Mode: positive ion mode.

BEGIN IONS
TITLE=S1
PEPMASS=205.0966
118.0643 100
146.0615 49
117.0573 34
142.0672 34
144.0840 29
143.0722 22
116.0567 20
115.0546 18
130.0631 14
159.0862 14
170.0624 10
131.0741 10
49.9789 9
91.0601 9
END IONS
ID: Mass differences fit C2H5NO2 to 130.0631. Ranked ion formulas (unconfirmed): C11H13N2O2+ 0.20. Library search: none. Elutes at 548 s.

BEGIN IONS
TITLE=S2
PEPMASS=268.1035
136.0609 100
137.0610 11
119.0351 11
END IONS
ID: Likely Adenosine, Nc1ncnc2c1ncn2C1OC(CO)C(O)C1O or a close isomer (C10H13N5O4, [M+H]+). (p = 0.71). Elutes at 729 s.
Ranked candidates for C10H13N5O4 [M+H]+: Adenosine, Nc1ncnc2c1ncn2C1OC(CO)C(O)C1O (37%); not listed (63%)

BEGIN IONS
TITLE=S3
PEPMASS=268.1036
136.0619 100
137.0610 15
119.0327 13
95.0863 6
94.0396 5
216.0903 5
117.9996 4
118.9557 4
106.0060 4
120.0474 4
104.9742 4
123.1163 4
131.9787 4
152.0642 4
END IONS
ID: Tentatively Adenosine, Nc1ncnc2c1ncn2C1OC(CO)C(O)C1O or a related isomer (C10H13N5O4, [M+H]+). (p = 0.59). Elutes at 777 s.
Assigned peaks: 94.0396 C4H4N3+ loss of C6H10N2O4; 95.0863 C7H11+ loss of C3H3N5O4; 136.0619 C5H6N5+ loss of C5H8O4
Ranked candidates for C10H13N5O4 [M+H]+: Adenosine, Nc1ncnc2c1ncn2C1OC(CO)C(O)C1O (37%); not listed (63%)

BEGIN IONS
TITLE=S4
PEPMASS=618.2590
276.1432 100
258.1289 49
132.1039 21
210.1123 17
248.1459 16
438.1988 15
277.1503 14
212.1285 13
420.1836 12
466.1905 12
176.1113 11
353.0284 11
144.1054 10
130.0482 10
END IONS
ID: Tentative composition C24H44NO17+. A better scan would help confirm this. (p = 0.69). Elutes at 808 s.
Assigned peaks: 210.1123 C11H16NO3+; 212.1285 C11H18NO3+; 248.1459 C18H18N+; 258.1289 C19H16N+; 276.1432 C12H22NO6+; 438.1988 C18H32NO11+ loss of C6H12O6; 466.1905 C19H32NO12+ loss of C5H12O5
Ranked candidates: CC(C)CC(N)C(=O)OCC1OC(OCC2OC(OC3(CO)OC(CO)C(O)C3O)C(O)C(O)C2O)C(O)C(O)C1O as [M+H]+ (7%); COC1C(CO)OC(OC2C(CO)OC(OC3C(CO)OC(O)C(O)C3OC(C)=O)C(O)C2O)C(OC(C)=O)C1C as [M+NH4]+ (3%); not listed (90%)

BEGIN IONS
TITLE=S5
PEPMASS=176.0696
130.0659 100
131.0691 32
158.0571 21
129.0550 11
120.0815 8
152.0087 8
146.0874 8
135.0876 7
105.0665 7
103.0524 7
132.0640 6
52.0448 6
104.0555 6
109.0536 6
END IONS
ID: Ion C10H10NO2+, likely [M+H]+ of C10H9NO2; structure open. (p = 0.75). Elutes at 829 s.
Assigned peaks: 120.0815 C8H10N+ loss of C2O2; 130.0659 C9H8N+ loss of CH2O2
Ranked candidates for C10H9NO2 [M+H]+: Indole-3-acetic acid, O=C(O)Cc1c[nH]c2ccccc12 (15%); Indole-2-acetic acid, O=C(O)Cc1cc2ccccc2[nH]1 (12%); not listed (73%)

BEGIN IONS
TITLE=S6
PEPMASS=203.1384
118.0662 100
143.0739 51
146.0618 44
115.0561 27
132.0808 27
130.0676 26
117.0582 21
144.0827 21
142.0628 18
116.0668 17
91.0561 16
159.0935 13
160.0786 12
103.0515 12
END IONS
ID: Tentatively Ala-Leu, CC(C)CC(NC(=O)C(C)N)C(=O)O or a related isomer (C9H18N2O3, [M+H]+). Some main peaks are unassigned, so the spectrum may be mixed. Elutes at 848 s.

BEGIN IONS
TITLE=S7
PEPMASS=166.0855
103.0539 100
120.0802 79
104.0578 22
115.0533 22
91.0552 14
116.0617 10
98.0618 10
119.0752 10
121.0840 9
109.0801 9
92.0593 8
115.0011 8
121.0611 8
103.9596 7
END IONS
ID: Mass differences fit CH2O2 to 120.0802. No formula scored well. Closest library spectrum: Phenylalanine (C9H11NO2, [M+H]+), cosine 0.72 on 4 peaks; too weak to name it. Elutes at 861 s.

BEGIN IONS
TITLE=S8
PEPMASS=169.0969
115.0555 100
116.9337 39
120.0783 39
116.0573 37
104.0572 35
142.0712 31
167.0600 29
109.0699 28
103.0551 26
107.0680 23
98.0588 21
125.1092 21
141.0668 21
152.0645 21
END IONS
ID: Tentative composition C8H13N2O2+. The call may need more than this one scan. Elutes at 862 s.

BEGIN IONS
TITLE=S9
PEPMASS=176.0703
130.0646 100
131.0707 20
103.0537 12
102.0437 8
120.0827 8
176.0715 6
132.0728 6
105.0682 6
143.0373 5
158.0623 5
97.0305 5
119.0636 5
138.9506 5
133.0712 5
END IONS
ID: Ion C10H10NO2+, likely [M+H]+ of C10H9NO2; structure open. A better scan would help confirm this. (p = 0.87). Elutes at 872 s.
Assigned peaks: 103.0537 C8H7+ loss of C2H3NO2; 130.0646 C9H8N+ loss of CH2O2; 176.0715 C10H10NO2+ precursor
Ranked candidates for C10H9NO2 [M+H]+: Indole-3-acetic acid, O=C(O)Cc1c[nH]c2ccccc12 (8%); 2-Methylquinoline-3,4-diol, Cc1nc2ccccc2c(O)c1O (4%); not listed (88%)

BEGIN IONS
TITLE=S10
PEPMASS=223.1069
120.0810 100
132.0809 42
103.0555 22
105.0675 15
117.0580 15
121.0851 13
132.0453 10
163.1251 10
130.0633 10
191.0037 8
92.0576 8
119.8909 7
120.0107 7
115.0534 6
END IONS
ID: Tentatively Glycyl-phenylalanine, NCC(=O)NC(Cc1ccccc1)C(=O)O or a related isomer (C11H14N2O3, [M+H]+). A better scan would help confirm this. (p = 0.69). Elutes at 899 s.
Assigned peaks: 103.0555 C8H7+ loss of C3H8N2O3; 105.0675 C3H9N2O2+ loss of C8H6O; 115.0534 C9H7+ loss of C2H8N2O3; 120.0810 C8H10N+ loss of C3H5NO3; 132.0453 C8H6NO+ loss of C3H9NO2; 132.0809 C9H10N+ loss of C2H5NO3
Ranked candidates for C11H14N2O3 [M+H]+: Glycyl-phenylalanine, NCC(=O)NC(Cc1ccccc1)C(=O)O (69%); not listed (31%)

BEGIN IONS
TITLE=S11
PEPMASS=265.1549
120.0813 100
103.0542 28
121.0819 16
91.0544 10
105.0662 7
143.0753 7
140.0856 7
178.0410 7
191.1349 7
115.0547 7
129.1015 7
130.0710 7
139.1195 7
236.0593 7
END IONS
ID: Ion C14H21N2O3+, likely [M+H]+ of C14H20N2O3; structure open. Class: Carboxylic acids and derivatives. (p = 0.78). Elutes at 915 s.
Assigned peaks: 91.0544 C7H7+ loss of C7H14N2O3; 103.0542 C8H7+ loss of C6H14N2O3; 105.0662 C3H9N2O2+ loss of C11H12O; 115.0547 C9H7+ loss of C5H14N2O3; 120.0813 C8H10N+ loss of C6H11NO3; 129.1015 C6H13N2O+ loss of C8H8O2

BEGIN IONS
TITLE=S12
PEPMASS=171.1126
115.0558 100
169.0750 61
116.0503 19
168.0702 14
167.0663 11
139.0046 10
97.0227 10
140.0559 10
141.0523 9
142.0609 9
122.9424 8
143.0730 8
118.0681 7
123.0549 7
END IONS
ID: No formula scored well. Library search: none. Elutes at 923 s.

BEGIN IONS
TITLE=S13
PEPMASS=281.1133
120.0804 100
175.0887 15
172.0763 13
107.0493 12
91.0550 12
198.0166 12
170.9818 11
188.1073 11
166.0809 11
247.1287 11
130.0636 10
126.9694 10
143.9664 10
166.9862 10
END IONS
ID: No formula scored well. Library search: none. Elutes at 926 s.

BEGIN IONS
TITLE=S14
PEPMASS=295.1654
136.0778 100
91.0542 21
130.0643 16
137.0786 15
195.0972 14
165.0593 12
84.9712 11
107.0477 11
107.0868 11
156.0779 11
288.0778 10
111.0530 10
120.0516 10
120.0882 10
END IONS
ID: No formula scored well. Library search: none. Elutes at 940 s.

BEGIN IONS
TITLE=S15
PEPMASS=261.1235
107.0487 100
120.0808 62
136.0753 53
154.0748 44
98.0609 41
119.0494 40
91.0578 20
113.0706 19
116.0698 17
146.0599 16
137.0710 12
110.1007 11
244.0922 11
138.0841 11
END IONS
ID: Tentatively cyclo(tyrosyl-prolyl), O=C1NC(Cc2ccc(O)cc2)C(=O)N2CCCC12 or a related isomer (C14H16N2O3, [M+H]+). (p = 0.58). Elutes at 993 s.
Assigned peaks: 98.0609 C5H8NO+ loss of C9H9NO2; 107.0487 C7H7O+ loss of C7H10N2O2; 113.0706 C5H9N2O+ loss of C9H8O2; 116.0698 C5H10NO2+ loss of C9H7NO; 119.0494 C8H7O+ loss of C6H10N2O2; 120.0808 C8H10N+ loss of C6H7NO3; 136.0753 C8H10NO+ loss of C6H7NO2; 137.0710 C7H9N2O+ loss of C7H8O2; 146.0599 C9H8NO+ loss of C5H9NO2
Ranked candidates for C14H16N2O3 [M+H]+: cyclo(tyrosyl-prolyl), O=C1NC(Cc2ccc(O)cc2)C(=O)N2CCCC12 (58%); not listed (42%)

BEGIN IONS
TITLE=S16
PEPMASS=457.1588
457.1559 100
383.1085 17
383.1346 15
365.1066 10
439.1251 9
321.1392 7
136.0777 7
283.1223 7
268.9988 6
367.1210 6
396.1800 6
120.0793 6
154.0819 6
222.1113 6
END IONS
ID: Ranked ion formulas (unconfirmed): C22H30KN2O4S+ 0.80. If right, neutral C22H30N2O4S, [M+K]+. If C22H30KN2O4S+: fragment formulas: 383.1346 C19H24KN2O4+, 383.1085 C20H24KO3S+, 365.1066 C19H22KN2OS+, 222.1113 C12H16NO3+, 136.0777 C5H14NOS+, 120.0793 C8H10N+. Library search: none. Elutes at 1204 s.

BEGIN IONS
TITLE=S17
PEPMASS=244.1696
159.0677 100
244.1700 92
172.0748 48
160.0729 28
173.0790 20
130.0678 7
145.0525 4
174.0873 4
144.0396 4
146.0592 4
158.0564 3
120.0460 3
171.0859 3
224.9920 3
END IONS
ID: Ion C16H22NO+, likely [M+H]+ of C16H21NO; structure open. Class: Quinolines and derivatives. A better scan would help confirm this. (p = 0.83). Elutes at 1574 s.
Assigned peaks: 172.0748 C11H10NO+ loss of C5H12; 244.1700 C16H22NO+ precursor
Ranked candidates for C16H21NO [M+H]+: HHQ, CCCCCCCc1cc(=O)c2ccccc2[nH]1 (11%); not listed (89%)

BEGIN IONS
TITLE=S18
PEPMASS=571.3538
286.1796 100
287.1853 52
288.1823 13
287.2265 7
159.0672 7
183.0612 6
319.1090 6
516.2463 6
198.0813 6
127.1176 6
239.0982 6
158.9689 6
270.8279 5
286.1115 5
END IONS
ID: Tentative composition C36H47N2O4+. Another ion of the same compound would help confirm this. (p = 0.68). Elutes at 1711 s.
Assigned peaks: 286.1796 C18H24NO2+; 319.1090 C19H15N2O3+

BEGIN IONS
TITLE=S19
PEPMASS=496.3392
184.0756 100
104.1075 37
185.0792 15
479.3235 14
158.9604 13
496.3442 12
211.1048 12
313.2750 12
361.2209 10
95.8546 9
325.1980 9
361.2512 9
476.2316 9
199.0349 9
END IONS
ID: Tentative composition C24H51NO7P+. Class: Glycerophospholipids. (p = 0.59). Elutes at 1943 s.
Assigned peaks: 104.1075 C5H14NO+; 184.0756 C12H10NO+; 199.0349 C5H12O6P+; 313.2750 C19H37O3+ loss of C5H14NO4P; 361.2512 C19H38O4P+ loss of C5H13NO3; 496.3442 C24H51NO7P+ precursor

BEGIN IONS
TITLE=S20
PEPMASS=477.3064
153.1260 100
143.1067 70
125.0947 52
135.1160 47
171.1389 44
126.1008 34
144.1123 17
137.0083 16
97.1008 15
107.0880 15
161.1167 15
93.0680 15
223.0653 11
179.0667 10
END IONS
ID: Ion C24H45O9+, likely [M+H]+ of C24H44O9; structure open. (p = 0.94). Elutes at 1990 s.
Assigned peaks: 97.1008 C7H13+; 125.0947 C8H13O+; 135.1160 C10H15+; 137.0083 C3H5O6+; 143.1067 C8H15O2+; 153.1260 C10H17O+; 161.1167 C8H17O3+; 171.1389 C10H19O2+
Ranked candidates for C24H44O9 [M+H]+: CCCCCCCC(CC(=O)O)OC(=O)CC(CCCCC)OC1OC(C)C(O)C(O)C1O (18%); CCCCCCCC(CC(=O)OC(CCCCC)CC(=O)O)OC1OC(C)C(O)C(O)C1O (in silico) (7%); not listed (75%)

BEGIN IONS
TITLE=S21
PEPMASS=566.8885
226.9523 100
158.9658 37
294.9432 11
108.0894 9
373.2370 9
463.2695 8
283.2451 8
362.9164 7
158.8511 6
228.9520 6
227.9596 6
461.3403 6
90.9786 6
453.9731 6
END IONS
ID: Reads as inorganic or metal-containing ion. (p = 0.80). Elutes at 2103 s.

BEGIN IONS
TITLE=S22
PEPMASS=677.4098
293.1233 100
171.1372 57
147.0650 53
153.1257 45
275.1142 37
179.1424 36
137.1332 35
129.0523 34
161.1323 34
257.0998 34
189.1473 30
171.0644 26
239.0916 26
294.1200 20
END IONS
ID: Ion C34H61O13+, likely [M+H]+ of C34H60O13; structure open. (p = 0.78). Elutes at 2167 s.
Assigned peaks: 137.1332 C10H17+; 147.0650 C6H11O4+; 161.1323 C12H17+; 171.0644 C8H11O4+; 171.1372 C10H19O2+; 179.1424 C12H19O+; 189.1473 C10H21O3+; 239.0916 C12H15O5+; 257.0998 C12H17O6+; 275.1142 C12H19O7+; 293.1233 C12H21O8+
Ranked candidates for C34H60O13 [M+H]+: CCCCCCCC=CC(CC(=O)O)OC(=O)CC(CCCCCCC)OC1OC(C)C(O)C(O)C1OC1OC(C)C(O)C(O)C1O (in silico) (10%); CCCCCC=CCCC(CC(=O)OC(CCCCCCC)CC(=O)O)OC1OC(C)C(O)C(O)C1OC1OC(C)C(O)C(O)C1O (3%); not listed (87%)

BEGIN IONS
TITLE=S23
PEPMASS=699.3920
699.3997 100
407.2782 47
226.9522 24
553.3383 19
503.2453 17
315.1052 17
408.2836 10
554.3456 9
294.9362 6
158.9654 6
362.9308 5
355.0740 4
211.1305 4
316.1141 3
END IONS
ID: Ion C34H60NaO13+, likely [M+Na]+ of C34H60O13; structure open. Class: Fatty Acyls. (p = 0.89). Elutes at 2172 s.
Assigned peaks: 211.1305 C10H20NaO3+; 699.3997 C34H60NaO13+ precursor
Ranked candidates for C34H60O13 [M+Na]+: CCCCCCCC=CC(CC(=O)O)OC(=O)CC(CCCCCCC)OC1OC(C)C(O)C(O)C1OC1OC(C)C(O)C(O)C1O (in silico) (19%); not listed (81%)

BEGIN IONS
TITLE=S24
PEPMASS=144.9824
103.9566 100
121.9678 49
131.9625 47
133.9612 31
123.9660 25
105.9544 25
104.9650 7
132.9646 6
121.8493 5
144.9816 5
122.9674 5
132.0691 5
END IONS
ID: Reads as inorganic or metal-containing ion. (p = 0.80). Elutes at 2510 s.

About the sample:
Species: Pseudomonas aeruginosa
Acquired on: maXis
Preparation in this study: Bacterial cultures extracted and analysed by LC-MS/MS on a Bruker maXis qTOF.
Strain: PAO1 phzF2 transposon mutant
Genotype: phzF2 transposon insertion mutant
Study: Paeruginosa PAO1 - PhzF2 metabolomics
Accession: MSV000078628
